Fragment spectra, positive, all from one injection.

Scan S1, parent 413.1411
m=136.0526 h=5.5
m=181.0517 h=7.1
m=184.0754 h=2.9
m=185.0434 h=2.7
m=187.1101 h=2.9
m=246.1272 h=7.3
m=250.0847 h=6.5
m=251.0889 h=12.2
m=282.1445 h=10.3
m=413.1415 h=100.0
The ion is C17H26NaO10+. A better scan would help confirm this. Retention time: 0.6 min.

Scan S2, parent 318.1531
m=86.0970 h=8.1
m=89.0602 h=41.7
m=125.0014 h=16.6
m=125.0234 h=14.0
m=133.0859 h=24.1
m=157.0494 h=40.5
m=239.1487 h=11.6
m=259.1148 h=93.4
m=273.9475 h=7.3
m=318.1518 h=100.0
Low-mass fragments fit 125.0234 C6H5O3+, 89.0602 C4H9O2+, 86.0970 C5H12N+. Formula: undetermined. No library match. Retention time: 0.7 min.

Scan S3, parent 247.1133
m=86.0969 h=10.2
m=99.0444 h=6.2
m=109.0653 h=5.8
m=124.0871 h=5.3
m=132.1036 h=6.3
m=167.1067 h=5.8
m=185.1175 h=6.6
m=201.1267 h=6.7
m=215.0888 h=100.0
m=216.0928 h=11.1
Low-mass fragments fit 109.0653 C7H9O+, 99.0444 C5H7O2+, 86.0969 C5H12N+. Formula: undetermined. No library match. Retention time: 0.8 min.

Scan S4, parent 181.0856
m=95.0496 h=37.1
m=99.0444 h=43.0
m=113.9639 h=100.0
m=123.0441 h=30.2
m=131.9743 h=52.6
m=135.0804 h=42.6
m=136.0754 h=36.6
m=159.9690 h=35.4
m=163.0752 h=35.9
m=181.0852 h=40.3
Tentative composition C10H13O3+. Retention time: 0.8 min.
Annotated peaks: 95.0496 = C6H7O+ | 99.0444 = C5H7O2+ | 123.0441 = C7H7O2+ | 135.0804 = C9H11O+ | 163.0752 = C10H11O2+ | 181.0852 = C10H13O3+ precursor

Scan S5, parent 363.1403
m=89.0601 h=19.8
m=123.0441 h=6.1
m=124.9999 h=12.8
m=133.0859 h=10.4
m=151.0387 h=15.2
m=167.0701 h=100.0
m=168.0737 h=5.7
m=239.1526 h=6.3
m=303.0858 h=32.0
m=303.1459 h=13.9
Ion C12H28O10P+, likely [M+H]+ of C12H27O10P; structure open. Retention time: 0.8 min.
Annotated peaks: 89.0601 = C4H9O2+ | 123.0441 = C7H7O2+ | 124.9999 = C2H6O4P+ | 151.0387 = C8H7O3+ | 167.0701 = C9H11O3+
Chance of each structure for C12H27O10P [M+H]+: hexaethylene glycol monophosphate, O=P(O)(O)OCCOCCOCCOCCOCCOCCO, p=0.36 | something else, p=0.64

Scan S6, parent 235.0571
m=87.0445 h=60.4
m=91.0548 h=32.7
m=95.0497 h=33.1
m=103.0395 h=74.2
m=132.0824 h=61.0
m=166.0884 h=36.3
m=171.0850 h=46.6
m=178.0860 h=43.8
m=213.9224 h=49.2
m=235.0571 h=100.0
Low-mass fragments fit 103.0395 C4H7O3+, 95.0497 C6H7O+, 91.0548 C7H7+, 87.0445 C4H7O2+. Formula: undetermined. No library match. Retention time: 1.0 min.

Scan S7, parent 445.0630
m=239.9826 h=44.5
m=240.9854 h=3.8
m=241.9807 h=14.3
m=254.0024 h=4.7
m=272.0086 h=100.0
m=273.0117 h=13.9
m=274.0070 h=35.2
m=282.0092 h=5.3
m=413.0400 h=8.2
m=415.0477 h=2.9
Ranked ion formulas (unconfirmed): C19H17N4O5S2+ 0.12. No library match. Retention time: 1.3 min.

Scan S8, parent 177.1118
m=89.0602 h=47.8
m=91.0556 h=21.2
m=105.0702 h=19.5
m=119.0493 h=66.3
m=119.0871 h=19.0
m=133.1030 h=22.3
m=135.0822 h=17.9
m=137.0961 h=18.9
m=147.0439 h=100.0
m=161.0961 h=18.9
Ion C8H17O4+, likely [M+H]+ of C8H16O4; structure open. Much of the strong signal is not assigned to this ion. Retention time: 1.6 min.

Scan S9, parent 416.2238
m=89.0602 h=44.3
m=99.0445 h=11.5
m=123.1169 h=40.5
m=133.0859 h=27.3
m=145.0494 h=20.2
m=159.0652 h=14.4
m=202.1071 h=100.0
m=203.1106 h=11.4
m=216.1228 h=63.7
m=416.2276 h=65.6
Low-mass fragments fit 123.1169 C9H15+, 99.0445 C5H7O2+, 89.0602 C4H9O2+. Formula: undetermined. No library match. Retention time: 2.2 min.

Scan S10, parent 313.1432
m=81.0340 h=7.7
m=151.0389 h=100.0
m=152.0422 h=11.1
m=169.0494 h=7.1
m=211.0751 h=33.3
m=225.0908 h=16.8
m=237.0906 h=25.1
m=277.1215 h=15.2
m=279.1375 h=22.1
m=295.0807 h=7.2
Likely metal adduct ion. Retention time: 2.4 min.

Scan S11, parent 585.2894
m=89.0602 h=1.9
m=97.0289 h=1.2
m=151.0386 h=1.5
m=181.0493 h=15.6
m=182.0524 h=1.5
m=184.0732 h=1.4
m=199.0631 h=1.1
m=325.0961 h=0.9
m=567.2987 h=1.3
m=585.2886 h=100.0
Low-mass fragments fit 97.0289 C5H5O2+, 89.0602 C4H9O2+. Formula: undetermined. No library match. Retention time: 2.4 min.

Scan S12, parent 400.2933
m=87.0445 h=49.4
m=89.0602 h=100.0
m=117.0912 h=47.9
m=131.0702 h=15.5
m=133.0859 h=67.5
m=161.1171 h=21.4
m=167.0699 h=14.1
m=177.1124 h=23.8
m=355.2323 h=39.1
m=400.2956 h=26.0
Low-mass fragments fit 131.0702 C6H11O3+, 117.0912 C6H13O2+, 89.0602 C4H9O2+, 87.0445 C4H7O2+. Formula: undetermined. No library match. Retention time: 2.5 min.

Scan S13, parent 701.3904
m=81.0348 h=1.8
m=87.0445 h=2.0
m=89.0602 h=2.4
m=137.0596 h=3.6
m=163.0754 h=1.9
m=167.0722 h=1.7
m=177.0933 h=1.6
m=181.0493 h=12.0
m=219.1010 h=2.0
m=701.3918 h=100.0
Tentatively HO-PEG15-OH, OCCOCCOCCOCCOCCOCCOCCOCCOCCOCCOCCOCCOCCOCCOCCO or a related isomer (C30H62O16, [M+Na]+). This ion alone may not settle the call. Retention time: 2.7 min.
Annotated peaks: 87.0445 = C4H7O2+ | 89.0602 = C4H9O2+ | 137.0596 = C8H9O2+ | 163.0754 = C10H11O2+ | 181.0493 = C9H9O4+ | 219.1010 = C13H15O3+ | 701.3918 = C30H62NaO16+ precursor

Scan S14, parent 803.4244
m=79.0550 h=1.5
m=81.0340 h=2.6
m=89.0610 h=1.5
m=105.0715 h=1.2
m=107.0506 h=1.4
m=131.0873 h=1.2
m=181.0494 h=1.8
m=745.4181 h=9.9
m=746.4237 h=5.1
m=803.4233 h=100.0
Low-mass fragments fit 81.0340 C5H5O+, 79.0550 C6H7+. Formula: undetermined. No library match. Retention time: 2.8 min.

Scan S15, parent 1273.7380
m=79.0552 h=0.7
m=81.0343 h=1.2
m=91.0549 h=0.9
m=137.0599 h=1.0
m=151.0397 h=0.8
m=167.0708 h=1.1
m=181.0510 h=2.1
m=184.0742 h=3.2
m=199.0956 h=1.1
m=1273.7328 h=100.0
Low-mass fragments fit 167.0708 C9H11O3+, 91.0549 C7H7+. Formula: undetermined. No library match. Retention time: 3.2 min.

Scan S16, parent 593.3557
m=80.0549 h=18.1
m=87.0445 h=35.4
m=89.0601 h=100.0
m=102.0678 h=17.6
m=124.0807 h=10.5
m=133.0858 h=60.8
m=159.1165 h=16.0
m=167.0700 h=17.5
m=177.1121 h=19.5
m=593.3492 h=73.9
Low-mass fragments fit 159.1165 C12H15+, 89.0601 C4H9O2+, 87.0445 C4H7O2+. Formula: undetermined. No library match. Retention time: 3.6 min.

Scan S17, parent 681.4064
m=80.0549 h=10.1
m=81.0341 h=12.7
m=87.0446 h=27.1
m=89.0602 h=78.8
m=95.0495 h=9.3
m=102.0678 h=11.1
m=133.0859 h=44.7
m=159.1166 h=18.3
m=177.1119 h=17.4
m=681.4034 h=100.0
Tentative composition C31H62NaO14+. This ion alone may not settle the call. Retention time: 3.7 min.
Annotated peaks: 81.0341 = C5H5O+ | 87.0446 = C4H7O2+ | 89.0602 = C4H9O2+ | 95.0495 = C6H7O+ | 159.1166 = C12H15+ | 177.1119 = C8H17O4+ | 681.4034 = C31H62NaO14+ precursor

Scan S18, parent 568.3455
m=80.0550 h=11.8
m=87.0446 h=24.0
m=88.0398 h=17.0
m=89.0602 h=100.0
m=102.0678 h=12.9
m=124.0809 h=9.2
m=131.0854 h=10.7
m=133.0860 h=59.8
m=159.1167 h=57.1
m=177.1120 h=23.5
Low-mass fragments fit 159.1167 C12H15+, 131.0854 C10H11+, 89.0602 C4H9O2+, 88.0398 C3H6NO2+, 87.0446 C4H7O2+. Ranked ion formulas (unconfirmed): C30H50NO9+ 0.10. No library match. Retention time: 3.9 min.

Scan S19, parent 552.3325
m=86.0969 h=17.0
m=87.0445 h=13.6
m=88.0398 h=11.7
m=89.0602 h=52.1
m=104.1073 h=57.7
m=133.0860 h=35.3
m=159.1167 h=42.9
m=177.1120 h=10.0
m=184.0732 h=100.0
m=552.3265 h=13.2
Low-mass fragments fit 159.1167 C12H15+, 104.1073 C5H14NO+, 89.0602 C4H9O2+, 88.0398 C3H6NO2+, 87.0445 C4H7O2+, 86.0969 C5H12N+. Formula: undetermined. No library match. Retention time: 3.9 min.

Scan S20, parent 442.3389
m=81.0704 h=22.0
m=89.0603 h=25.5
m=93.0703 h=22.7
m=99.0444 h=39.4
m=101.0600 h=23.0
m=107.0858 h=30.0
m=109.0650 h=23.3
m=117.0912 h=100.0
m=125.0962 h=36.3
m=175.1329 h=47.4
[M+NH4]+ of C21H44O8; probably PPG (7), CC(O)COC(C)COC(C)COC(C)COC(C)COC(C)COC(C)CO or a near isomer. Class: Organooxygen compounds. Retention time: 4.0 min.
Annotated peaks: 81.0704 = C6H9+ | 89.0603 = C4H9O2+ | 93.0703 = C7H9+ | 99.0444 = C5H7O2+ | 101.0600 = C5H9O2+ | 107.0858 = C8H11+ | 109.0650 = C7H9O+ | 117.0912 = C6H13O2+ | 125.0962 = C8H13O+ | 175.1329 = C9H19O3+
Chance of each structure for C21H44O8 [M+NH4]+: PPG (7), CC(O)COC(C)COC(C)COC(C)COC(C)COC(C)COC(C)CO, p=0.42 | OCCCOCCCOCCCOCCCOCCCOCCCOCCCO, p=0.10 | CC(O)COCC(C)OCC(C)OCC(C)OCC(C)OCC(C)OCC(C)O, p=0.07 | something else, p=0.41

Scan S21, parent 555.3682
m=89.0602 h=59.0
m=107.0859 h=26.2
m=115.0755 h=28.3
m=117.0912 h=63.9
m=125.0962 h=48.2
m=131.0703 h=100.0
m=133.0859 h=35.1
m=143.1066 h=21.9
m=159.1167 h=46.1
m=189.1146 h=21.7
Low-mass fragments fit 159.1167 C12H15+, 143.1066 C8H15O2+, 131.0703 C6H11O3+, 125.0962 C8H13O+, 117.0912 C6H13O2+, 115.0755 C6H11O2+, 107.0859 C8H11+, 89.0602 C4H9O2+. Formula: undetermined. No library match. Retention time: 4.3 min.

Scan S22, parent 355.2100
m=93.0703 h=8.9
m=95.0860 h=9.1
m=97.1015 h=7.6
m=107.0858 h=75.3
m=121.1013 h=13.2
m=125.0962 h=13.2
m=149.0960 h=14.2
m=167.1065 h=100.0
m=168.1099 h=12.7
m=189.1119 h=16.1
Ion C19H31O6+, likely [M+H]+ of C19H30O6; structure open. Retention time: 4.4 min.
Annotated peaks: 93.0703 = C7H9+ | 95.0860 = C7H11+ | 97.1015 = C7H13+ | 107.0858 = C8H11+ | 121.1013 = C9H13+ | 125.0962 = C8H13O+ | 149.0960 = C10H13O+ | 167.1065 = C10H15O2+ | 189.1119 = C9H17O4+

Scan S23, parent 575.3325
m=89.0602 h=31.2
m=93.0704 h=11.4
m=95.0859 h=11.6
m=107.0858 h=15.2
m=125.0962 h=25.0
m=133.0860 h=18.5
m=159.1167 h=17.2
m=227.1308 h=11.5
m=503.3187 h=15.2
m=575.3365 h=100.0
Low-mass fragments fit 159.1167 C12H15+, 125.0962 C8H13O+, 107.0858 C8H11+, 95.0859 C7H11+, 93.0704 C7H9+, 89.0602 C4H9O2+. Ranked ion formulas (unconfirmed): C31H47N2O8+ 0.41. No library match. Retention time: 4.4 min.

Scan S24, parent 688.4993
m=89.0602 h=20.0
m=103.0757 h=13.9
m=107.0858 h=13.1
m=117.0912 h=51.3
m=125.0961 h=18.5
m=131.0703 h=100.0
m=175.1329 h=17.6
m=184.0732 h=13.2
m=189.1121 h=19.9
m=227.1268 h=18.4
Ranked ion formulas (unconfirmed): C37H70NO10+ 0.66. If right, neutral C37H66O10, [M+NH4]+. Assuming C37H70NO10+: fragments: 189.1121 C9H17O4+, 175.1329 C9H19O3+, 131.0703 C6H11O3+, 125.0961 C8H13O+, 117.0912 C6H13O2+, 107.0858 C8H11+, 103.0757 C5H11O2+. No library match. Retention time: 4.8 min.

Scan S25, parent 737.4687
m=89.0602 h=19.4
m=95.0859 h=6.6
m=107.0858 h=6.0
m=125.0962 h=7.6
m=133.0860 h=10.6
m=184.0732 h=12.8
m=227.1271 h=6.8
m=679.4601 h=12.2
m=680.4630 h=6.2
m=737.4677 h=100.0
Low-mass fragments fit 125.0962 C8H13O+, 107.0858 C8H11+, 95.0859 C7H11+, 89.0602 C4H9O2+. Formula: undetermined. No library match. Retention time: 4.9 min.

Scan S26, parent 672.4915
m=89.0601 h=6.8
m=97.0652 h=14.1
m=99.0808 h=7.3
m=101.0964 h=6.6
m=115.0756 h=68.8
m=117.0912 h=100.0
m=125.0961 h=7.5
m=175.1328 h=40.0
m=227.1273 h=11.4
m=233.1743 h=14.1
Ion C33H70NO12+, likely [M+NH4]+ of C33H66O12; structure open. Retention time: 4.9 min.
Annotated peaks: 89.0601 = C4H9O2+ | 97.0652 = C6H9O+ | 99.0808 = C6H11O+ | 101.0964 = C6H13O+ | 115.0756 = C6H11O2+ | 117.0912 = C6H13O2+ | 125.0961 = C8H13O+ | 175.1328 = C9H19O3+ | 227.1273 = C12H19O4+ | 233.1743 = C12H25O4+
Chance of each structure for C33H66O12 [M+NH4]+: CC(O)COC(C)COC(C)COC(C)COC(C)COC(C)COC(C)COC(C)COC(C)COC(C)COCC1CO1 (in silico), p=0.13 | something else, p=0.87

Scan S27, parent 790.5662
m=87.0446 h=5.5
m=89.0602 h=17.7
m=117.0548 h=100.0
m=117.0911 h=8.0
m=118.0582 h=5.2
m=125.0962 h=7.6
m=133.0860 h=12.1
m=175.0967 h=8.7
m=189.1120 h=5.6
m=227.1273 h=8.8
Low-mass fragments fit 125.0962 C8H13O+, 117.0911 C6H13O2+, 117.0548 C5H9O3+, 89.0602 C4H9O2+, 87.0446 C4H7O2+. Formula: undetermined. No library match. Retention time: 5.0 min.

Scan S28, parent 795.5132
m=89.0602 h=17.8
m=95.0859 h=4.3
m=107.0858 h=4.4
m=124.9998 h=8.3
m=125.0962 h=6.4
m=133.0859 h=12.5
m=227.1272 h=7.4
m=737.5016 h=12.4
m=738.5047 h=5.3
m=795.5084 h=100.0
Low-mass fragments fit 125.0962 C8H13O+, 107.0858 C8H11+, 95.0859 C7H11+, 89.0602 C4H9O2+. Formula: undetermined. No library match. Retention time: 5.0 min.

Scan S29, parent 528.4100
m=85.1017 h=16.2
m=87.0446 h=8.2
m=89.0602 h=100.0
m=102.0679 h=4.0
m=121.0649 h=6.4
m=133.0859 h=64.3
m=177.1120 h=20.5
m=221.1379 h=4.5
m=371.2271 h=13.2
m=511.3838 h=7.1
Tentatively CCCCCCCCCCOCCOCCOCCOCCOCCOCCOCCOCCO or a related isomer (C26H54O9, [M+NH4]+). Class: Organooxygen compounds. Retention time: 5.3 min.
Annotated peaks: 85.1017 = C6H13+ | 87.0446 = C4H7O2+ | 89.0602 = C4H9O2+ | 121.0649 = C8H9O+ | 177.1120 = C8H17O4+ | 221.1379 = C10H21O5+ | 371.2271 = C16H35O9+ | 511.3838 = C26H55O9+
Chance of each structure for C26H54O9 [M+NH4]+: CCCCCCCCCCOCCOCCOCCOCCOCCOCCOCCOCCO, p=0.68 | something else, p=0.32

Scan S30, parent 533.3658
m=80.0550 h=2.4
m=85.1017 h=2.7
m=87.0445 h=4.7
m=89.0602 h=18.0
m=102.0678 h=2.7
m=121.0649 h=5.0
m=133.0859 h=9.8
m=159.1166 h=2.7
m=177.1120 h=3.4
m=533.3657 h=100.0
Tentatively CCCCCCCCCCOCCOCCOCCOCCOCCOCCOCCOCCO or a related isomer (C26H54O9, [M+Na]+). Class: Organooxygen compounds. This ion alone may not settle the call. Retention time: 5.3 min.
Annotated peaks: 85.1017 = C6H13+ | 87.0445 = C4H7O2+ | 89.0602 = C4H9O2+ | 121.0649 = C8H9O+ | 159.1166 = C12H15+ | 177.1120 = C8H17O4+ | 533.3657 = C26H54NaO9+ precursor

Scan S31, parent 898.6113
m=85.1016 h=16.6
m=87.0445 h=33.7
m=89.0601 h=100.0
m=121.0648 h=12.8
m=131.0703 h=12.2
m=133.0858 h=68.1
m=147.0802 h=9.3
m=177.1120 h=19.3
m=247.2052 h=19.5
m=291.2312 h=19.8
Tentatively CCCCCCCCCc1ccc(OCCOCCOCCOCCOCCOCCOCCOCCOCCOCCOCCOCCOCCOCCOCCO)cc1 or a related isomer (C45H84O16, [M+NH4]+). Retention time: 5.4 min.
Annotated peaks: 85.1016 = C6H13+ | 87.0445 = C4H7O2+ | 89.0601 = C4H9O2+ | 121.0648 = C8H9O+ | 131.0703 = C6H11O3+ | 147.0802 = C10H11O+ | 177.1120 = C8H17O4+ | 247.2052 = C17H27O+ | 291.2312 = C19H31O2+
Chance of each structure for C45H84O16 [M+NH4]+: CCCCCCCCCc1ccc(OCCOCCOCCOCCOCCOCCOCCOCCOCCOCCOCCOCCOCCOCCOCCO)cc1, p=0.39 | CCC(C)CCC(CC)c1ccc(OCCOCCOCCOCCOCCOCCOCCOCCOCCOCCOCCOCCOCCOCCOCCO)cc1, p=0.04 | something else, p=0.57

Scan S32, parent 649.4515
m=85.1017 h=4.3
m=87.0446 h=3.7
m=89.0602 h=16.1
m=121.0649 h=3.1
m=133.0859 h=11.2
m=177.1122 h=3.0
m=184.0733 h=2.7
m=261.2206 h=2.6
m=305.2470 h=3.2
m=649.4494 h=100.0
Tentatively CCCCCCCCCCCCOCCOCCOCCOCCOCCOCCOCCOCCOCCOCCO or a related isomer (C32H66O11, [M+Na]+). Class: Organooxygen compounds. This ion alone may not settle the call. Retention time: 5.5 min.
Annotated peaks: 85.1017 = C6H13+ | 87.0446 = C4H7O2+ | 89.0602 = C4H9O2+ | 121.0649 = C8H9O+ | 177.1122 = C8H17O4+ | 184.0733 = C9H12O4+• | 261.2206 = C18H29O+ | 305.2470 = C20H33O2+ | 649.4494 = C32H66NaO11+ precursor

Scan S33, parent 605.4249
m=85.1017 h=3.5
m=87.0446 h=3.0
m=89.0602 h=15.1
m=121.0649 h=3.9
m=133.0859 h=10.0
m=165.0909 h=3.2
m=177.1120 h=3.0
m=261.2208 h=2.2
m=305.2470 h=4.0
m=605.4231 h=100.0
[M+Na]+ of C30H62O10; probably Polidocanol, CCCCCCCCCCCCOCCOCCOCCOCCOCCOCCOCCOCCOCCO or a near isomer. Class: Organooxygen compounds. This ion alone may not settle the call. Retention time: 5.5 min.
Annotated peaks: 85.1017 = C6H13+ | 87.0446 = C4H7O2+ | 89.0602 = C4H9O2+ | 121.0649 = C8H9O+ | 165.0909 = C10H13O2+ | 177.1120 = C8H17O4+ | 261.2208 = C18H29O+ | 305.2470 = C20H33O2+ | 605.4231 = C30H62NaO10+ precursor

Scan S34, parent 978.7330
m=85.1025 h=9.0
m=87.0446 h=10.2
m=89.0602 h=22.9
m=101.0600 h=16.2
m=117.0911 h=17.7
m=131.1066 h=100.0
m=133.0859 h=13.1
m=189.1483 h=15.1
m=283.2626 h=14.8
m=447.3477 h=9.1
Low-mass fragments fit 131.1066 C7H15O2+, 117.0911 C6H13O2+, 101.0600 C5H9O2+, 89.0602 C4H9O2+, 87.0446 C4H7O2+. Formula: undetermined. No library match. Retention time: 5.8 min.

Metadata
Source given for the study: drinking fountain
Mass spectrometer: Q Exactive
Preparation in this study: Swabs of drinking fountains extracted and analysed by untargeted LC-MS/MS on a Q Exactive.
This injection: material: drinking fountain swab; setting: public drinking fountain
Title: Wide MS Course Human Habitat Group 5
